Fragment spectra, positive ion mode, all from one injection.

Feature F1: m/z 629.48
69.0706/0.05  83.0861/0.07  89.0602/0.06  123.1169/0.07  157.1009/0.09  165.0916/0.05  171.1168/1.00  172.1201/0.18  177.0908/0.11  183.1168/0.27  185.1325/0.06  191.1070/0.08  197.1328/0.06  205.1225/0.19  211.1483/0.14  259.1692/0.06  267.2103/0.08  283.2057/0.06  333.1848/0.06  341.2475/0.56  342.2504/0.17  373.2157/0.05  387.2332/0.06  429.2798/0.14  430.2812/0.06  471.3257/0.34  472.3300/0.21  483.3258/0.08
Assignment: By mass alone: 171.1168 C13H15+, 157.1009 C12H13+, 89.0602 C4H9O2+, 83.0861 C6H11+, 69.0706 C5H9+. No formula scored well. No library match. Retention 9.2 min.

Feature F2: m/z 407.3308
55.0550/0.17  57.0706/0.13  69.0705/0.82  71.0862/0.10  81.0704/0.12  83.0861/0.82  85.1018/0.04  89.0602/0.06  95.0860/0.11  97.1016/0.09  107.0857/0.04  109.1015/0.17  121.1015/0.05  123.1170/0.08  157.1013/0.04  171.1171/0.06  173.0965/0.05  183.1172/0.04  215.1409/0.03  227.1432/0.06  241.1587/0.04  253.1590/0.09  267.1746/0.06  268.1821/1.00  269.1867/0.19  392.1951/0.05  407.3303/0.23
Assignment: By mass alone: 171.1171 C13H15+, 109.1015 C8H13+, 97.1016 C7H13+, 95.0860 C7H11+, 89.0602 C4H9O2+, 83.0861 C6H11+, 81.0704 C6H9+, 71.0862 C5H11+, 69.0705 C5H9+, 57.0706 C4H9+, 55.0550 C4H7+. No formula scored well. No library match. Retention 9.3 min.

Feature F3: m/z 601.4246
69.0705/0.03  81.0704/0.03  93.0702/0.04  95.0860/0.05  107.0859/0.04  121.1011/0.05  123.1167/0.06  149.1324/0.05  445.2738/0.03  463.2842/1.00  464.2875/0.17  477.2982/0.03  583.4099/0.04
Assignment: By mass alone: 149.1324 C11H17+. No formula scored well. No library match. Retention 9.4 min.

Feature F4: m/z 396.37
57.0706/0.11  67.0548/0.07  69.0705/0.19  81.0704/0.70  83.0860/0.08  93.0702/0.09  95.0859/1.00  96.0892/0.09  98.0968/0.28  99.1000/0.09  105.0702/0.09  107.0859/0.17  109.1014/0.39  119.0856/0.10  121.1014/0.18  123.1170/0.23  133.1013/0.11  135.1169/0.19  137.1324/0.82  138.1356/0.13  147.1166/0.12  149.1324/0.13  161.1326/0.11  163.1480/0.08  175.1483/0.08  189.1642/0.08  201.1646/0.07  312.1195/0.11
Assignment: By mass alone: 163.1480 C12H19+, 161.1326 C12H17+, 149.1324 C11H17+, 137.1324 C10H17+, 119.0856 C9H11+, 109.1014 C8H13+, 107.0859 C8H11+, 105.0702 C8H9+, 98.0968 C6H12N+, 95.0859 C7H11+, 93.0702 C7H9+, 83.0860 C6H11+, 81.0704 C6H9+, 69.0705 C5H9+, 67.0548 C5H7+, 57.0706 C4H9+. No formula scored well. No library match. Retention 9.5 min.

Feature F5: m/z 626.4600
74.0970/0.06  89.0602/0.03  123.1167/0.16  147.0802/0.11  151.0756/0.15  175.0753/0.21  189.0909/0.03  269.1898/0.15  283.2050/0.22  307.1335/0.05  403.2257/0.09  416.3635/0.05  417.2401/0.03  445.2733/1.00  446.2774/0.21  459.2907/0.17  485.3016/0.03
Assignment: By mass alone: 74.0970 C4H12N+. No formula scored well. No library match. Retention 9.5 min.

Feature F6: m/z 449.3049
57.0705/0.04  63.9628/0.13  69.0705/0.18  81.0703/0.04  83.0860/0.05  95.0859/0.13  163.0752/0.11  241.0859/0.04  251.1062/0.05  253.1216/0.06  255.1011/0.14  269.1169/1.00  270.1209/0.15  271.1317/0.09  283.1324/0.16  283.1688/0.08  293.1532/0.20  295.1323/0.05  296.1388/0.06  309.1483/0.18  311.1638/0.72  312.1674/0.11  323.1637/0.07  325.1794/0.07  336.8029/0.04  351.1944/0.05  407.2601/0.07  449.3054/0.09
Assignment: By mass alone: 95.0859 C7H11+, 83.0860 C6H11+, 69.0705 C5H9+. No formula scored well. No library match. Retention 9.7 min.

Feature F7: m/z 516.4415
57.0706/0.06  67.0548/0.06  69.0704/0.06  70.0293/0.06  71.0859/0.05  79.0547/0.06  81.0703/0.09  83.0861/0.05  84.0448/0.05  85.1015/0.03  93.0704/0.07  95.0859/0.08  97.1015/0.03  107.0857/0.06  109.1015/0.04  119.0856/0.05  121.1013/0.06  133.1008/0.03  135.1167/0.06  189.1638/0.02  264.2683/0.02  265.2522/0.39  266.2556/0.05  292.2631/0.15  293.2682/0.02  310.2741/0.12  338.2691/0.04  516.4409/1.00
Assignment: By mass alone: 119.0856 C9H11+, 109.1015 C8H13+, 107.0857 C8H11+, 97.1015 C7H13+, 95.0859 C7H11+, 93.0704 C7H9+, 85.1015 C6H13+, 84.0448 C4H6NO+, 83.0861 C6H11+, 81.0703 C6H9+, 79.0547 C6H7+, 71.0859 C5H11+, 70.0293 C3H4NO+, 69.0704 C5H9+, 67.0548 C5H7+, 57.0706 C4H9+. No formula scored well. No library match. Retention 9.7 min.

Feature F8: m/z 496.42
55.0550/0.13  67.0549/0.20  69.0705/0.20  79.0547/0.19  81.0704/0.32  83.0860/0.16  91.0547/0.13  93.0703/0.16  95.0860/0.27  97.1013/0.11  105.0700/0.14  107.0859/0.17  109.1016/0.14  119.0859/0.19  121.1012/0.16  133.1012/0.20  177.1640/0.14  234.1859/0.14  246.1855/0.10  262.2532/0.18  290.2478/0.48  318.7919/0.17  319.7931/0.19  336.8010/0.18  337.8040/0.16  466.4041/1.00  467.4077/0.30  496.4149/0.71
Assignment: By mass alone: 119.0859 C9H11+, 109.1016 C8H13+, 107.0859 C8H11+, 105.0700 C8H9+, 97.1013 C7H13+, 95.0860 C7H11+, 93.0703 C7H9+, 91.0547 C7H7+, 83.0860 C6H11+, 81.0704 C6H9+, 79.0547 C6H7+, 69.0705 C5H9+, 67.0549 C5H7+, 55.0550 C4H7+. No formula scored well. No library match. Retention 9.7 min.

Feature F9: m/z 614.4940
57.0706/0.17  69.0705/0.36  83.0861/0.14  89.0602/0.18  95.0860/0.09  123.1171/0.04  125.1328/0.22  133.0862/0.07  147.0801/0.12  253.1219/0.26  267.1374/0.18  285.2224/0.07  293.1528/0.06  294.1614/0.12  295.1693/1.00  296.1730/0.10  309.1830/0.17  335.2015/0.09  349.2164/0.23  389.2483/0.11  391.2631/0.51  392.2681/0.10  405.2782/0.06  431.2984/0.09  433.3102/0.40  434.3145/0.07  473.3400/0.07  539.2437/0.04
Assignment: By mass alone: 125.1328 C9H17+, 95.0860 C7H11+, 89.0602 C4H9O2+, 83.0861 C6H11+, 69.0705 C5H9+, 57.0706 C4H9+. Commonly read as 89.0602 (polyethylene glycol unit), though other structures fit. No formula scored well. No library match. Retention 9.9 min.

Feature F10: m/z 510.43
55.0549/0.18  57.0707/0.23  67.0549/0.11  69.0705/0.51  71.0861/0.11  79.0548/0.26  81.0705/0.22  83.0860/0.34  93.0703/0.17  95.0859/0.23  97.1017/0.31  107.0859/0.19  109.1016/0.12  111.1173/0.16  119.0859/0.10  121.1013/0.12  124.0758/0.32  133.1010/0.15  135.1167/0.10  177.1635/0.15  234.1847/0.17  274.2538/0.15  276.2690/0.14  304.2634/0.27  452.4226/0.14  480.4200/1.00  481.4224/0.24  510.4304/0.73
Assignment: By mass alone: 119.0859 C9H11+, 111.1173 C8H15+, 109.1016 C8H13+, 107.0859 C8H11+, 97.1017 C7H13+, 95.0859 C7H11+, 93.0703 C7H9+, 83.0860 C6H11+, 81.0705 C6H9+, 79.0548 C6H7+, 71.0861 C5H11+, 69.0705 C5H9+, 67.0549 C5H7+, 57.0707 C4H9+, 55.0549 C4H7+. No formula scored well. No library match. Retention 10.1 min.

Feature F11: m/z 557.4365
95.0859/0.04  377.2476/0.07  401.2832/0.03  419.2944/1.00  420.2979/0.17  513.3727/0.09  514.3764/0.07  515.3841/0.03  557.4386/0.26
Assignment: No formula scored well. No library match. Retention 10.1 min.

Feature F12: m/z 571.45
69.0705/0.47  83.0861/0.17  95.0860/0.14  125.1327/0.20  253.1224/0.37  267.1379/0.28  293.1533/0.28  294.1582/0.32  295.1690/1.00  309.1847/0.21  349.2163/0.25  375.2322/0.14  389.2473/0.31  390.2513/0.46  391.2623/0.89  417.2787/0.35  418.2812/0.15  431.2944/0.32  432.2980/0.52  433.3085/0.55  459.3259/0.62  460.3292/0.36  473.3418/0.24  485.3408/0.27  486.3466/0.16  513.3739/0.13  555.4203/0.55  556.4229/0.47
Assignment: By mass alone: 125.1327 C9H17+, 95.0860 C7H11+, 83.0861 C6H11+, 69.0705 C5H9+. No formula scored well. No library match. Retention 10.4 min.

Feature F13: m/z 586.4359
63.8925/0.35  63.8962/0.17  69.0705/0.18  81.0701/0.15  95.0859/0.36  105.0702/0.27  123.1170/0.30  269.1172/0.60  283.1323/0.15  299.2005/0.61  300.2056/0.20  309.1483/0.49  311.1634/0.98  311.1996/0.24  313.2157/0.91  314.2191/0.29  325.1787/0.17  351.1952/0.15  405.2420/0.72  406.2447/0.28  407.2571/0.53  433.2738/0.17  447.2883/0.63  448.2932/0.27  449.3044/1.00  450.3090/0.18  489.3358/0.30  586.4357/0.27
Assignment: By mass alone: 105.0702 C8H9+, 95.0859 C7H11+, 81.0701 C6H9+, 69.0705 C5H9+. No formula scored well. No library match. Retention 10.4 min.

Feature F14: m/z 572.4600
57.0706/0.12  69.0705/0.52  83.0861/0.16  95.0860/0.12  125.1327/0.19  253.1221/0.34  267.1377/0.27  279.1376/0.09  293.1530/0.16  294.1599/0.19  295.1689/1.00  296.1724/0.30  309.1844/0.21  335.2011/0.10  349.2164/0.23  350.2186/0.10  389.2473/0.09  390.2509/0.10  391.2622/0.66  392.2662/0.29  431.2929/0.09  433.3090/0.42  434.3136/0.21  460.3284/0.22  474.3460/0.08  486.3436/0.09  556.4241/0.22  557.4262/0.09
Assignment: By mass alone: 125.1327 C9H17+, 95.0860 C7H11+, 83.0861 C6H11+, 69.0705 C5H9+, 57.0706 C4H9+. No formula scored well. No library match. Retention 10.4 min.

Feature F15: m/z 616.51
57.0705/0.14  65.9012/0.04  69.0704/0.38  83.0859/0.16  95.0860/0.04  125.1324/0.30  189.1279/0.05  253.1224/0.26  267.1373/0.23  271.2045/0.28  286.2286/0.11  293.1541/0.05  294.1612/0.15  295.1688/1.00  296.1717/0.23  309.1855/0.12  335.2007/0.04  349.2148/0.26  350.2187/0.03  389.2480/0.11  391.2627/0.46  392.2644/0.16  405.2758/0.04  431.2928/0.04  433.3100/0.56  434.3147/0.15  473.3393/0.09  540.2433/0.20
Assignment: By mass alone: 125.1324 C9H17+, 83.0859 C6H11+, 69.0704 C5H9+, 57.0705 C4H9+. No formula scored well. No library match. Retention 10.4 min.

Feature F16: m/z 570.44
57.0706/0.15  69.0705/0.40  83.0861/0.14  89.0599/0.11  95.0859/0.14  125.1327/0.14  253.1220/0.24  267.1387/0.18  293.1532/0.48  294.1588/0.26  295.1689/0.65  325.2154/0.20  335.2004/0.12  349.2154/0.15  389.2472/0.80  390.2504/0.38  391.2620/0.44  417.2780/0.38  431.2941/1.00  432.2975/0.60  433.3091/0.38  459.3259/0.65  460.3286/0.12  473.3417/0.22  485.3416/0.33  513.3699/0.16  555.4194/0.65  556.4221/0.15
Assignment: By mass alone: 125.1327 C9H17+, 95.0859 C7H11+, 89.0599 C4H9O2+, 83.0861 C6H11+, 69.0705 C5H9+, 57.0706 C4H9+. No formula scored well. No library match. Retention 10.4 min.

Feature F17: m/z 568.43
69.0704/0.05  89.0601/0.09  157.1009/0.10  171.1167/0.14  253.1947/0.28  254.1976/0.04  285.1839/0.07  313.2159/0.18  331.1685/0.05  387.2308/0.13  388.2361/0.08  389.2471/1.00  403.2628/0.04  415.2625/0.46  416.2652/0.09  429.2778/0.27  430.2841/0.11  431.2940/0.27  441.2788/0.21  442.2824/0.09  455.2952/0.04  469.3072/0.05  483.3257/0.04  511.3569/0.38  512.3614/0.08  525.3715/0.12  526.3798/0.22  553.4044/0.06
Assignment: By mass alone: 171.1167 C13H15+, 157.1009 C12H13+, 89.0601 C4H9O2+. No formula scored well. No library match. Retention 10.9 min.

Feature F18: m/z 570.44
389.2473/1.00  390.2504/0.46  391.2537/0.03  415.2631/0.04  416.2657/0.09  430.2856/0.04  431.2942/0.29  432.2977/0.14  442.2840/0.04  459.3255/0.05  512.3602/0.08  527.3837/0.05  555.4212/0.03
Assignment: C40H57O2+; most likely C40H56O2 as [M+H]+. No structure assigned. The selected precursor is its M+1 isotope peak. Confidence 0.77. Retention 10.9 min.

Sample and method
Organism or sample type: Euphorbiaceae
MS platform: Q-Exactive Plus
Preparation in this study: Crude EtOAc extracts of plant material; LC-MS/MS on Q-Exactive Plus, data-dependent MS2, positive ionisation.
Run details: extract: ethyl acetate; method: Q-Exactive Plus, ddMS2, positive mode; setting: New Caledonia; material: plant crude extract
Dataset: New Caledonian Euphorbiaceae part2
Accession: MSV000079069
